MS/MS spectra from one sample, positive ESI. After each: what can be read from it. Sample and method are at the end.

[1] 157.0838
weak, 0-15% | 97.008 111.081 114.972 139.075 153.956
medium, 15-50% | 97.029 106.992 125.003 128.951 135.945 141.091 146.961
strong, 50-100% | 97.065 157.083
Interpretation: Tentative composition C6H14NaO3+. This spectrum alone may not be enough to confirm it. Much of the strong signal is not assigned to this ion. It comes off at 0.7 min.

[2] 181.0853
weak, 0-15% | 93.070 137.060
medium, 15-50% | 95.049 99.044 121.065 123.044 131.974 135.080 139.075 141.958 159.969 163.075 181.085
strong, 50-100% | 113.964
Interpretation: Tentative composition C10H13O3+. It comes off at 0.7 min.
Fragment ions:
  93.070 = C7H9+ loss of C3H4O3
  95.049 = C6H7O+ loss of C4H6O2
  99.044 = C5H7O2+ loss of C5H6O
  121.065 = C8H9O+ loss of C2H4O2
  123.044 = C7H7O2+ loss of C3H6O
  137.060 = C8H9O2+ loss of C2H4O
  139.075 = C8H11O2+ loss of C2H2O
  163.075 = C10H11O2+ loss of H2O
  181.085 = C10H13O3+ (precursor)

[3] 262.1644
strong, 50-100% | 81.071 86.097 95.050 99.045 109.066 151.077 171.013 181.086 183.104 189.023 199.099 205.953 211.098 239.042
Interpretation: Tentative composition C12H24NO5+. A better scan would help confirm this. It comes off at 0.7 min.

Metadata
Source given for the study: drinking fountain
Acquired on: Q Exactive
Preparation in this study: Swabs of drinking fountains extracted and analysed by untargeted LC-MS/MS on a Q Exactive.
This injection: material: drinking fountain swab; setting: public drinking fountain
Project: Wide MS Course Human Habitat Group 5
Tags: Metabolomics, Meta-metabolimcs
Repository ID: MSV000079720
